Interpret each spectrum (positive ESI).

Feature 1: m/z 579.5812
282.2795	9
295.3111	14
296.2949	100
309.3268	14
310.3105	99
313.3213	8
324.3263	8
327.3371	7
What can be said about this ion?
Likely N-[2-(heptadecanoylamino)ethyl]octadecanamide, CCCCCCCCCCCCCCCCCC(=O)NCCNC(=O)CCCCCCCCCCCCCCCC or a close isomer (C37H74N2O2, [M+H]+). Class: Fatty Acyls. Eluted at 61.6 min.
Possible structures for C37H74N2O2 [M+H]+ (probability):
  N-[2-(heptadecanoylamino)ethyl]octadecanamide, CCCCCCCCCCCCCCCCCC(=O)NCCNC(=O)CCCCCCCCCCCCCCCC: 74%
  none of these: 26%
Peak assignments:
  282.2795: C18H36NO+
  295.3111: C19H39N2+
  296.2949: C19H38NO+
  309.3268: C20H41N2+
  310.3105: C20H40NO+
  313.3213: C19H41N2O+
  324.3263: C21H42NO+
  327.3371: C20H43N2O+

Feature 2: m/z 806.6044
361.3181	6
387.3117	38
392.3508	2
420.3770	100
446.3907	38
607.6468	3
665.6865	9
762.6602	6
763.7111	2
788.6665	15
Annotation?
Composition C47H85NO7P+; not identified further. A better scan would help confirm this. Eluted at 61.7 min.

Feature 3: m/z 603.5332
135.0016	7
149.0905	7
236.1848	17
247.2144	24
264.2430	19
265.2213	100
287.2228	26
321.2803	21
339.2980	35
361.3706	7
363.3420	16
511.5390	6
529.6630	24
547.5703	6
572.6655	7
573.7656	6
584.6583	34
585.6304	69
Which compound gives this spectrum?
Ion formula probably C39H71O4+. Some main peaks are unassigned, so the spectrum may be mixed. Eluted at 61.7 min.

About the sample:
Sample origin: Homo sapiens
Acquired on: LTQ Orbitrap Velos
Study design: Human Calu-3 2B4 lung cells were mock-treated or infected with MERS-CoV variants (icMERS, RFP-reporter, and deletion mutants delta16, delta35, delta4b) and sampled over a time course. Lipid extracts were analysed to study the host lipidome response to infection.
Material: Calu-3 2B4 cells
Method: lipidomics, positive mode
Time: 12 hours
Treatment: MERS-CoV expressing RFP infection
Study: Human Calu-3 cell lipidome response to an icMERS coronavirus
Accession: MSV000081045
